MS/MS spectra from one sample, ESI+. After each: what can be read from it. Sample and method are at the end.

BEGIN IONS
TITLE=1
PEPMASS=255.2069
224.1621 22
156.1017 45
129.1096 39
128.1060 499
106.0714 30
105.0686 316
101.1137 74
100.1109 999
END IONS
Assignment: Ranked ion formulas (unconfirmed): C14H27N2O2+ (score 0.89, explains 71%). Under C14H27N2O2+: peaks explained: 156.1017 C8H14NO2+, 128.1060 C7H14NO+, 105.0686 C8H9+, 100.1109 C6H14N+. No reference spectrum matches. It comes off at 466 s.

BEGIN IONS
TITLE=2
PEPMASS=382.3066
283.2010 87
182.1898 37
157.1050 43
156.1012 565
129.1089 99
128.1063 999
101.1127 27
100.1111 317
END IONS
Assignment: Ranked ion formulas (unconfirmed): C21H40N3O3+ (score 0.71, explains 71%). Top candidate: [M+H]+ of C21H39N3O3. Under C21H40N3O3+: peaks explained: 283.2010 C15H27N2O3+, 156.1012 C8H14NO2+, 128.1063 C7H14NO+, 100.1111 C6H14N+. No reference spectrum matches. It comes off at 467 s.

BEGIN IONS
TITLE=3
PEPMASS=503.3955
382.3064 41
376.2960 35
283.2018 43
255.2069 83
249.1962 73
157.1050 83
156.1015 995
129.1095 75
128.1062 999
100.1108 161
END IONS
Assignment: [M+H]+ of C29H50N4O3; a weak lead is CNC(CC(C)C)C(=O)N(C)C(CC(C)C)C(=O)N(C)C(CC(C)C)C(=O)NCCc1ccccc1 or something close to it. Likely class: Carboxylic acids and derivatives. It comes off at 471 s.
Ranked candidates for C29H50N4O3 [M+H]+: CNC(CC(C)C)C(=O)N(C)C(CC(C)C)C(=O)N(C)C(CC(C)C)C(=O)NCCc1ccccc1: 0.67; other: 0.33
Peaks: m/z 100.1108 C6H14N+; m/z 128.1062 C7H14NO+; m/z 156.1015 C8H14NO2+; m/z 249.1962 C15H25N2O+

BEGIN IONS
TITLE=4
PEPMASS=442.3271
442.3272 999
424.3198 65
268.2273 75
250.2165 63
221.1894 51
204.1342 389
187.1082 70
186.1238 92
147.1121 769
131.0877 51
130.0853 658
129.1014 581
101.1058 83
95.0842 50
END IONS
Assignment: C23H44N3O5+; most likely C23H43N3O5 as [M+H]+. No structure assigned. It comes off at 478 s.
Peaks: m/z 95.0842 C7H11+; m/z 101.1058 C5H13N2+; m/z 130.0853 C6H12NO2+; m/z 147.1121 C6H15N2O2+; m/z 221.1894 C15H25O+; m/z 250.2165 C16H28NO+; m/z 442.3272 C23H44N3O5+ (precursor)

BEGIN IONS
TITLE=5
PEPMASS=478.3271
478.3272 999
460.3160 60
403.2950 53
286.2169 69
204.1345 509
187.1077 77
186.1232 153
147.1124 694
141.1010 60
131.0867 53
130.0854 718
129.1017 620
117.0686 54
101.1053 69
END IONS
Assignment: Ion formula probably C26H44N3O5+. Likely class: Carboxylic acids and derivatives. It comes off at 485 s.
Peaks: m/z 117.0686 C9H9+; m/z 130.0854 C6H12NO2+; m/z 141.1010 C7H13N2O+; m/z 147.1124 C6H15N2O2+; m/z 186.1232 C8H16N3O2+; m/z 187.1077 C8H15N2O3+; m/z 403.2950 C24H39N2O3+ loss of C2H5NO2; m/z 460.3160 C26H42N3O4+ loss of H2O; m/z 478.3272 C26H44N3O5+ (precursor)

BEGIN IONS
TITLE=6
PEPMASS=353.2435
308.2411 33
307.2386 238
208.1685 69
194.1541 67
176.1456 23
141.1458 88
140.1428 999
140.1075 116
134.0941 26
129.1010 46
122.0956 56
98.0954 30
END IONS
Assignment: Ion formula probably C19H33N2O4+. It comes off at 488 s.
Peaks: m/z 122.0956 C8H12N+; m/z 140.1428 C9H18N+; m/z 208.1685 C13H22NO+

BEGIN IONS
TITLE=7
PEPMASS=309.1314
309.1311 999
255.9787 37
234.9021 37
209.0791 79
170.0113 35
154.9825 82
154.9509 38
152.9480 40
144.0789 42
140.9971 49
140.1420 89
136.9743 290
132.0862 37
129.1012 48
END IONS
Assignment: Formula: undetermined. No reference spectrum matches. It comes off at 488 s.

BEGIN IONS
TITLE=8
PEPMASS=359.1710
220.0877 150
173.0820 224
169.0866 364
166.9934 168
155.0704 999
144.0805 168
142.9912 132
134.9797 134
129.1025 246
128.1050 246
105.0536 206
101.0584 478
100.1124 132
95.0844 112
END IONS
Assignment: Small ions: 144.0805 C10H10N+, 105.0536 C4H9O3+, 100.1124 C6H14N+, 95.0844 C7H11+. Formula: undetermined. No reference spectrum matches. It comes off at 494 s.

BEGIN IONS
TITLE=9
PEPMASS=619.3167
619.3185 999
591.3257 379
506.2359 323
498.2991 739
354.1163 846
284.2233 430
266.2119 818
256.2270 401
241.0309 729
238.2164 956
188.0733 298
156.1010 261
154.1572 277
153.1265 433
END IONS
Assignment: Small ions: 154.1572 C10H20N+. Formula: undetermined. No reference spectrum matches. It comes off at 514 s.

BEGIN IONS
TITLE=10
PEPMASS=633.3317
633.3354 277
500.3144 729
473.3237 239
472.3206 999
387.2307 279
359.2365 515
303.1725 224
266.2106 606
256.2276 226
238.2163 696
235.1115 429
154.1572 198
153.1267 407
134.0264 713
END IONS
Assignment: Small ions: 154.1572 C10H20N+. Formula: undetermined. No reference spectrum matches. It comes off at 519 s.

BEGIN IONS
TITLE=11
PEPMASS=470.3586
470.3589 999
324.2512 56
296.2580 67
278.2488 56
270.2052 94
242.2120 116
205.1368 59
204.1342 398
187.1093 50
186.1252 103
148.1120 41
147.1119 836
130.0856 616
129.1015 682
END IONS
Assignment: C25H48N3O5+; most likely C25H47N3O5 as [M+H]+. No structure assigned. It comes off at 526 s.
Peaks: m/z 130.0856 C6H12NO2+; m/z 147.1119 C6H15N2O2+; m/z 148.1120 C10H14N+; m/z 186.1252 C13H16N+; m/z 270.2052 C15H28NO3+; m/z 296.2580 C18H34NO2+; m/z 324.2512 C19H34NO3+; m/z 470.3589 C25H48N3O5+ (precursor)

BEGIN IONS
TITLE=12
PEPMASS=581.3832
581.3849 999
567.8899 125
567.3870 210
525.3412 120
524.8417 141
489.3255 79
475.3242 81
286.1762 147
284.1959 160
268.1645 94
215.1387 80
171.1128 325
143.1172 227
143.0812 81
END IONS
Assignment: Formula: undetermined. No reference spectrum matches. It comes off at 533 s.

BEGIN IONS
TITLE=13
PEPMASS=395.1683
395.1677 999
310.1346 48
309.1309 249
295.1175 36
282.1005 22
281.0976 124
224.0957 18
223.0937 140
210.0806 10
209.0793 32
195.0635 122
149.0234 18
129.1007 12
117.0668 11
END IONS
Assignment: C18H28NaO8+; most likely C18H28O8 as [M+Na]+. No structure assigned. Likely class: Carboxylic acids and derivatives. It comes off at 539 s.
Ranked candidates for C18H28O8 [M+Na]+: CC1CCCC(=O)OC(C)CC(=O)OC(C)CC(=O)OC(C)CC(=O)O1 (in silico): 0.15; other: 0.85
Peaks: m/z 149.0234 C8H5O3+; m/z 195.0635 C10H11O4+; m/z 209.0793 C11H13O4+; m/z 281.0976 C12H18NaO6+; m/z 295.1175 C15H19O6+; m/z 395.1677 C18H28NaO8+ (precursor)

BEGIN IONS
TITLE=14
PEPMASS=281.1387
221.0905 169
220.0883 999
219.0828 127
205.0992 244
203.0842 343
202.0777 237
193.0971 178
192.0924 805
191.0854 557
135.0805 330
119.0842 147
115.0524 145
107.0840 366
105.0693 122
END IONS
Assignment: Neutral losses: C6H10O4 to 135.0805, C6H10O5 to 119.0842. Small ions: 135.0805 C9H11O+, 119.0842 C9H11+, 105.0693 C8H9+. Ranked ion formulas (unconfirmed): C16H17N4O+ (score 0.40, explains 75%). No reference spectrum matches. It comes off at 546 s.

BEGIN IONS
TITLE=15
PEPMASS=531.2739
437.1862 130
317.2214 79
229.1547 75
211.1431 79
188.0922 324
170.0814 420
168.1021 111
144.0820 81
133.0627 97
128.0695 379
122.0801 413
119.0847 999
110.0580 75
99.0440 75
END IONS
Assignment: Small ions: 122.0801 C4H12NO3+, 119.0847 C9H11+, 99.0440 C5H7O2+. Formula: undetermined. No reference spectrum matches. It comes off at 547 s.

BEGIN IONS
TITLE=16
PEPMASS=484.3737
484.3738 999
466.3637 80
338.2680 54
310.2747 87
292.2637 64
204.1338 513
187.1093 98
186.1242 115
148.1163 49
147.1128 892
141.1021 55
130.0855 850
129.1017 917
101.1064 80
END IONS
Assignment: C26H50N3O5+; most likely C26H49N3O5 as [M+H]+. No structure assigned. It comes off at 555 s.
Peaks: m/z 101.1064 C5H13N2+; m/z 130.0855 C6H12NO2+; m/z 141.1021 C7H13N2O+; m/z 147.1128 C6H15N2O2+; m/z 204.1338 C8H18N3O3+; m/z 292.2637 C19H34NO+; m/z 338.2680 C20H36NO3+; m/z 466.3637 C26H48N3O4+ loss of H2O; m/z 484.3738 C26H50N3O5+ (precursor)

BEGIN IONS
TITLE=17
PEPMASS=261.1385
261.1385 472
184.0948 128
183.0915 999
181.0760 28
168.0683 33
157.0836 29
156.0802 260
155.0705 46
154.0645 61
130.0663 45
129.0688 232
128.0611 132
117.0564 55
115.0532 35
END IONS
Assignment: [M+H]+ of C18H16N2; a weak lead is 2,5-dibenzylpyrazine, c1ccc(Cc2cnc(Cc3ccccc3)cn2)cc1 or something close to it. It comes off at 558 s.
Ranked candidates for C18H16N2 [M+H]+: 2,5-dibenzylpyrazine, c1ccc(Cc2cnc(Cc3ccccc3)cn2)cc1: 0.37; 4,6-dibenzylpyrimidine, c1ccc(Cc2cc(Cc3ccccc3)ncn2)cc1: 0.04; other: 0.59
Peaks: m/z 128.0611 C10H8+•; m/z 129.0688 C10H9+; m/z 154.0645 C11H8N+; m/z 156.0802 C11H10N+; m/z 183.0915 C12H11N2+ loss of C6H6; m/z 261.1385 C18H17N2+ (precursor)

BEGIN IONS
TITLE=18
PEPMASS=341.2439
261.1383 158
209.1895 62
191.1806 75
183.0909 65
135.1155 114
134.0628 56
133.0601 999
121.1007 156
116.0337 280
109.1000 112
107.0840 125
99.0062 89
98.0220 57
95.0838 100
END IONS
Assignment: A weak lead: FA 14:1 amide of asparagine, C18H32N2O4, [M+H]+. It comes off at 559 s.
Peaks: m/z 95.0838 C7H11+; m/z 98.0220 C4H4NO2+; m/z 99.0062 C4H3O3+; m/z 107.0840 C8H11+; m/z 109.1000 C8H13+; m/z 116.0337 C4H6NO3+; m/z 121.1007 C9H13+; m/z 133.0601 C4H9N2O3+; m/z 135.1155 C10H15+; m/z 183.0909 C12H11N2+; m/z 209.1895 C14H25O+

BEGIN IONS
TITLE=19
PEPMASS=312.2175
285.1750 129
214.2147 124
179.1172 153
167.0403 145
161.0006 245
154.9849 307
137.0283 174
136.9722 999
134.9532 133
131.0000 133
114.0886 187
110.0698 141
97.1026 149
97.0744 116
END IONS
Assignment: Ion formula C17H30NO4+; adduct and structure open. Another ion of the same compound would help confirm this. Some main peaks are unassigned, so the spectrum may be mixed. It comes off at 563 s.

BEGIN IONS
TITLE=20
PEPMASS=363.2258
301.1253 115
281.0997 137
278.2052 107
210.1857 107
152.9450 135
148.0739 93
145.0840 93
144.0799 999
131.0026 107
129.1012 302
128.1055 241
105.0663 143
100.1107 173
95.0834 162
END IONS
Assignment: Ion formula probably C18H32N2NaO4+. Likely class: Carboxylic acids and derivatives. A better scan would help confirm this. It comes off at 566 s.
Peaks: m/z 100.1107 C6H14N+; m/z 128.1055 C7H14NO+; m/z 144.0799 C10H10N+; m/z 148.0739 C9H10NO+; m/z 278.2052 C15H29NNaO2+ loss of C3H3NO2

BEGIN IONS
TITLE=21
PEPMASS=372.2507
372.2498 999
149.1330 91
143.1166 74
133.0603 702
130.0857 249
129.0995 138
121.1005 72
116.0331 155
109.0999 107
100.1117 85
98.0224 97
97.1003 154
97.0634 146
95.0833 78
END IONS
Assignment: C21H35NNaO3+; most likely C21H35NO3 as [M+Na]+. No structure assigned. Another ion of the same compound would help confirm this. It comes off at 575 s.
Peaks: m/z 97.0634 C6H9O+; m/z 97.1003 C7H13+; m/z 98.0224 C4H4NO2+; m/z 100.1117 C6H14N+; m/z 109.0999 C8H13+; m/z 116.0331 C4H6NO3+; m/z 121.1005 C9H13+; m/z 130.0857 C6H12NO2+; m/z 133.0603 C7H10NaO+; m/z 372.2498 C21H35NNaO3+ (precursor)

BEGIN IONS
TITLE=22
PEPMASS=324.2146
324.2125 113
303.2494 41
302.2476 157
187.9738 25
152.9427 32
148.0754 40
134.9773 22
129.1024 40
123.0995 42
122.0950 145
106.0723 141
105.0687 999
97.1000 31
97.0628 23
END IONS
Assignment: Ion formula probably C16H31NNaO4+. Another ion of the same compound would help confirm this. It comes off at 579 s.
Peaks: m/z 105.0687 C8H9+; m/z 122.0950 C8H12N+; m/z 148.0754 C9H10NO+; m/z 324.2125 C16H31NNaO4+ (precursor)

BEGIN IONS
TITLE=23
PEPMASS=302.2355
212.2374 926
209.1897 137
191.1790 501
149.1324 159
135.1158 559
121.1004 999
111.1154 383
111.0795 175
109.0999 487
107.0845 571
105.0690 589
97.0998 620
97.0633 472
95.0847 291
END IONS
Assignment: Ion formula probably C16H32NO4+. It comes off at 580 s.
Peaks: m/z 95.0847 C7H11+; m/z 97.0633 C6H9O+; m/z 97.0998 C7H13+; m/z 105.0690 C8H9+; m/z 107.0845 C8H11+; m/z 109.0999 C8H13+; m/z 111.0795 C7H11O+; m/z 111.1154 C8H15+; m/z 121.1004 C9H13+; m/z 135.1158 C10H15+; m/z 149.1324 C11H17+; m/z 191.1790 C14H23+; m/z 209.1897 C14H25O+ loss of C2H7NO3

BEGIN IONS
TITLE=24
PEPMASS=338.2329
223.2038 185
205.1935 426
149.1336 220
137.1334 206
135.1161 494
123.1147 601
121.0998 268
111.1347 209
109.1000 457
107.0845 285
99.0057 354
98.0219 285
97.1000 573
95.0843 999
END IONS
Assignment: Ion formula probably C19H32NO4+. It comes off at 588 s.
Peaks: m/z 95.0843 C7H11+; m/z 97.1000 C7H13+; m/z 98.0219 C4H4NO2+; m/z 107.0845 C8H11+; m/z 109.1000 C8H13+; m/z 121.0998 C9H13+; m/z 135.1161 C10H15+; m/z 205.1935 C15H25+; m/z 223.2038 C15H27O+

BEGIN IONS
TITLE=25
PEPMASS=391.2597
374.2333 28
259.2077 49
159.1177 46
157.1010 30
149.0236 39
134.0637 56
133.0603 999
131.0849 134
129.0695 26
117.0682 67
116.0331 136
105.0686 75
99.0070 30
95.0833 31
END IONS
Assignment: Ion formula probably C22H35N2O4+. Another ion of the same compound would help confirm this. It comes off at 596 s.
Peaks: m/z 105.0686 C8H9+; m/z 116.0331 C4H6NO3+; m/z 117.0682 C9H9+; m/z 131.0849 C10H11+; m/z 133.0603 C4H9N2O3+

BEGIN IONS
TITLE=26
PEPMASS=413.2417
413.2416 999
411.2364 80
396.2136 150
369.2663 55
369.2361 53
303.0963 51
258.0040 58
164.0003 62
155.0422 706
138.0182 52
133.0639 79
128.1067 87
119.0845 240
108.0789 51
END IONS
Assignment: Ion formula probably C22H34N2NaO4+. A better scan would help confirm this. It comes off at 596 s.
Peaks: m/z 108.0789 C7H10N+; m/z 119.0845 C9H11+; m/z 128.1067 C7H14NO+; m/z 133.0639 C9H9O+; m/z 138.0182 C6H4NO3+; m/z 155.0422 C4H8N2NaO3+; m/z 396.2136 C22H31NNaO4+ loss of NH3

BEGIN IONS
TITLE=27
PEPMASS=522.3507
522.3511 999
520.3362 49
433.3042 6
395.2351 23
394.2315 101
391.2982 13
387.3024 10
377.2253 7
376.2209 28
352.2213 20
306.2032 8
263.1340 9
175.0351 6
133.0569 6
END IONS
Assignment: C26H49N3NaO6+; most likely C26H49N3O6 as [M+Na]+. No structure assigned. It comes off at 598 s.
Peaks: m/z 175.0351 C8H8NaO3+; m/z 263.1340 C12H20N2NaO3+; m/z 352.2213 C18H30N3O4+; m/z 433.3042 C25H41N2O4+ loss of CH8NNaO2; m/z 522.3511 C26H49N3NaO6+ (precursor)

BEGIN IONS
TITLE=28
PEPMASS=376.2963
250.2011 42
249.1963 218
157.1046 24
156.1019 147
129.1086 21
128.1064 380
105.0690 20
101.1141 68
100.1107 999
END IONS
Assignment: C22H38N3O2+; most likely C22H37N3O2 as [M+H]+. No structure assigned. Likely class: Carboxylic acids and derivatives. It comes off at 602 s.
Ranked candidates for C22H37N3O2 [M+H]+: CNC(CC(C)C)C(=O)N(C)C(CC(C)C)C(=O)NCCc1ccccc1 (in silico): 0.15; other: 0.85
Peaks: m/z 100.1107 C6H14N+; m/z 128.1064 C7H14NO+; m/z 156.1019 C8H14NO2+; m/z 249.1963 C15H25N2O+

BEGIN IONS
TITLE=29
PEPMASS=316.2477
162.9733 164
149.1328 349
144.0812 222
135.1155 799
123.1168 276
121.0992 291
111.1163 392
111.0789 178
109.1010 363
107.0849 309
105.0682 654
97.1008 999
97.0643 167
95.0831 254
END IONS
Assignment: Ion formula probably C17H34NO4+. It comes off at 613 s.
Peaks: m/z 97.0643 C6H9O+; m/z 97.1008 C7H13+; m/z 105.0682 C8H9+; m/z 107.0849 C8H11+; m/z 109.1010 C8H13+; m/z 111.0789 C7H11O+; m/z 111.1163 C8H15+; m/z 121.0992 C9H13+; m/z 123.1168 C9H15+; m/z 135.1155 C10H15+

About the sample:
Source: Photorhabdus or Xenorhabdus
Mass spectrometer: impact
Preparation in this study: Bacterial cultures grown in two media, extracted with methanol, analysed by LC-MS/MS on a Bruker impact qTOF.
Extract: methanol
Method: Bruker impact qTOF LC-MS/MS
Material: bacterial culture extract
Study: PhotoXeno Thai screen
Keywords: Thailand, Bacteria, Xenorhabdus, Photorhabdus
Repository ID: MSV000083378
